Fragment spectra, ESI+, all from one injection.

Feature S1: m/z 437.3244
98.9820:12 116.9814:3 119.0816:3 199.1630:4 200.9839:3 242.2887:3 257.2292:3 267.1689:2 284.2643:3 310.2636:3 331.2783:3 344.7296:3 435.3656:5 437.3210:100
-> Tentative composition C24H46NaO5+. This ion alone may not settle the call. Elutes at 7.7 min.

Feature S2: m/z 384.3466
83.0812:13 95.0853:7[C7H11+] 97.1020:7 107.0872:7 109.0999:13 111.1146:9 129.1107:7 137.1295:8 141.0649:5 149.1266:6 177.1589:6 338.3420:100[C22H44NO+] 339.3526:12 382.3434:7
-> Ion C23H46NO3+, likely [M+H]+ of C23H45NO3; structure open. Estimated probability 0.81. Elutes at 7.7 min.
Candidates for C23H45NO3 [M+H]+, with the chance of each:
- 5-(octadecylamino)-5-oxopentanoic acid, CCCCCCCCCCCCCCCCCCNC(=O)CCCC(=O)O: 0.10
- not listed: 0.90

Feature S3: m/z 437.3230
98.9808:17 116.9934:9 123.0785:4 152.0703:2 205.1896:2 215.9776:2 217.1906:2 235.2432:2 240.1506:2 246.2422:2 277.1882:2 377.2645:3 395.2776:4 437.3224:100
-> Tentative composition C24H46NaO5+. This ion alone may not settle the call. Elutes at 7.7 min.

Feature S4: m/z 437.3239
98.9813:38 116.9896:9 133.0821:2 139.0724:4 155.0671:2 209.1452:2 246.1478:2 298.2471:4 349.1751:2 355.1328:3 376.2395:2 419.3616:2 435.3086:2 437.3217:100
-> Tentative composition C24H46NaO5+. This ion alone may not settle the call. Elutes at 7.8 min.

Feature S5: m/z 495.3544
87.0401:5 89.0562:15 133.0833:30 155.0962:9 171.1364:19 172.1426:6 177.1099:17 199.1690:13[C12H23O2+] 227.2006:25[C14H27O2+] 228.1969:8 311.2935:100[C20H39O2+] 312.3012:21 313.2984:5 492.5560:6
-> Tentative composition C24H52N2O6P+. A better scan would help confirm this. Estimated probability 0.80. Elutes at 7.9 min.

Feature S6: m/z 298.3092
95.0822:3 116.1046:5 138.0951:4 239.2286:5 256.2286:4 256.2630:63[C16H34NO+] 257.1101:4 257.2498:3 257.2759:5 258.2566:3 279.2310:5 280.3022:4 296.2951:3 298.3081:100[precursor]
-> Ion C19H40NO+, likely [M+H]+ of C19H39NO; structure open. A better scan would help confirm this. Estimated probability 0.92. Elutes at 7.9 min.
Candidates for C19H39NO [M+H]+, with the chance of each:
- Hexadecanoic acid propylamide, CCCCCCCCCCCCCCCC(=O)NCCC: 0.15
- Palmitoylisopropylamide, CCCCCCCCCCCCCCCC(=O)NC(C)C: 0.05
- not listed: 0.80

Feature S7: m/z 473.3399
81.0668:6 83.0827:6 89.0588:29 95.0826:7 109.0590:4 131.0682:7 133.0836:43 171.1375:4[C10H19O2+] 177.1105:10 227.1976:11 267.2623:4 311.2920:100[C20H39O2+] 312.2955:28 471.3241:5
-> Tentatively Phylloquinone, CC(=CCC1=C(C)C(=O)c2ccccc2C1=O)CCCC(C)CCCC(C)CCCC(C)C or a related isomer (C31H46O2, [M+Na]+). A better scan would help confirm this. Estimated probability 0.54. Elutes at 7.9 min.
Candidates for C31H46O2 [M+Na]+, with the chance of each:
- Phylloquinone, CC(=CCC1=C(C)C(=O)c2ccccc2C1=O)CCCC(C)CCCC(C)CCCC(C)C: 0.54
- not listed: 0.46

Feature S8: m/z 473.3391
89.0578:19 95.0825:3 109.0992:4 133.0839:16 137.1333:3 171.1389:5 177.1094:8 178.1090:4 221.1407:5 265.1632:4 267.2650:5 311.2927:100[C20H39O2+] 312.2973:30 471.3239:7
-> Tentatively Phylloquinone, CC(=CCC1=C(C)C(=O)c2ccccc2C1=O)CCCC(C)CCCC(C)CCCC(C)C or a related isomer (C31H46O2, [M+Na]+). A better scan would help confirm this. Estimated probability 0.54. Elutes at 7.9 min.
Candidates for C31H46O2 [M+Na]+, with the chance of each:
- Phylloquinone, CC(=CCC1=C(C)C(=O)c2ccccc2C1=O)CCCC(C)CCCC(C)CCCC(C)C: 0.54
- not listed: 0.46

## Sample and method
Sample origin: Homo sapiens
MS platform: maXis impact HD
Sample: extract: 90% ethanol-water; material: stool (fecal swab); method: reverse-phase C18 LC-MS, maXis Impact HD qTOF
Title: American Gut Phase 1 - Metabolomics
Keywords: human, stool, fecal, metabolome
Repository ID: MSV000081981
